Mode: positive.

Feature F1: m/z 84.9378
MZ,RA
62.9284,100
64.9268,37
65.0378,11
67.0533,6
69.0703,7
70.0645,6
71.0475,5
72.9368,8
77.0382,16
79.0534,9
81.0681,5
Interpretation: Likely inorganic or metal-containing ion. RT = 0.3 min

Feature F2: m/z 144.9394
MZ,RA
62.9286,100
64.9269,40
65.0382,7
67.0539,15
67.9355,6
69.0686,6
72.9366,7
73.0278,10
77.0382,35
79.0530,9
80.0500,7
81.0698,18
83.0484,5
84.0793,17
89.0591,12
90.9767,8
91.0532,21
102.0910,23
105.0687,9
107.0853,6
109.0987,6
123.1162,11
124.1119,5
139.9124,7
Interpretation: Likely inorganic or metal-containing ion. RT = 1.9 min

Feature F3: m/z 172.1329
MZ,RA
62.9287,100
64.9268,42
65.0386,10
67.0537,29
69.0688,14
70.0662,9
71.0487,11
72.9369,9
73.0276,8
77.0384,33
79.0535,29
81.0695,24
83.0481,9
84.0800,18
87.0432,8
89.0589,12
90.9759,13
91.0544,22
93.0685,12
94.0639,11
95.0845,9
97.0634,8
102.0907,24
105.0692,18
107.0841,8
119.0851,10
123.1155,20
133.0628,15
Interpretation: Tentative composition C9H18NO2+. RT = 3.1 min.
Fragment ions: m/z 65.0386 C5H5+; m/z 67.0537 C5H7+; m/z 71.0487 C4H7O+; m/z 73.0276 C3H5O2+ (loss of C6H13N); m/z 77.0384 C6H5+ (loss of C3H13NO2); m/z 79.0535 C6H7+ (loss of C3H11NO2); m/z 81.0695 C6H9+ (loss of C3H9NO2); m/z 84.0800 C5H10N+ (loss of C4H8O2); m/z 87.0432 C4H7O2+ (loss of C5H11N); m/z 91.0544 C7H7+ (loss of C2H11NO2); m/z 102.0907 C5H12NO+ (loss of C4H6O); m/z 105.0692 C8H9+ (loss of CH9NO2); m/z 119.0851 C9H11+ (loss of 2 H2O + NH3)

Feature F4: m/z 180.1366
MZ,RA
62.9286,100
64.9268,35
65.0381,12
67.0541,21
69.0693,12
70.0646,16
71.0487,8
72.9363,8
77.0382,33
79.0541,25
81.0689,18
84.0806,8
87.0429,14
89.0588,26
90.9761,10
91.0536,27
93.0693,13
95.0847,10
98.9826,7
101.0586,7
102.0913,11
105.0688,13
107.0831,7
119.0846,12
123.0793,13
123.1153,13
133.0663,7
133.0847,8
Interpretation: Tentative composition C11H18NO+. RT = 3.7 min

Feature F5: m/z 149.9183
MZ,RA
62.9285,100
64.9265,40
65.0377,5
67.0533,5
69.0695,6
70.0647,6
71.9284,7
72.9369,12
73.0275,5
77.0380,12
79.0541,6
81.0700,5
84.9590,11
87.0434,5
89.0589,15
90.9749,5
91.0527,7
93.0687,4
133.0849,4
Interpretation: Likely inorganic or metal-containing ion. RT = 9.0 min

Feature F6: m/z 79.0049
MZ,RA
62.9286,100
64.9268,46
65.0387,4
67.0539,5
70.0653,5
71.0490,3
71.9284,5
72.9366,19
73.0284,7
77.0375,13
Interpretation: Likely inorganic or metal-containing ion. RT = 9.0 min

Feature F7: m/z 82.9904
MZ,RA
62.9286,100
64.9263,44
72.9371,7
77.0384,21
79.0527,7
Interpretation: Likely inorganic or metal-containing ion. RT = 9.8 min

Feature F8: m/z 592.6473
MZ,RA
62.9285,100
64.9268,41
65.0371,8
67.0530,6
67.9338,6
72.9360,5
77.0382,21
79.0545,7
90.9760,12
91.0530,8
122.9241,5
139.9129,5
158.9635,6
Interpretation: Likely inorganic or metal-containing ion. RT = 10.0 min

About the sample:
Acquired on: 6540 Q-TOF LC/MS
Preparation in this study: Purified toxin standards analysed by reverse-phase LC-MS/MS on an Agilent 6540 Q-TOF.
Sample: material: azaspiracid AZA-7; run type: standard
Study: MetaboLights MTBLS599 - GNPS Marine toxins spectral database for dereplication purpose
Accession: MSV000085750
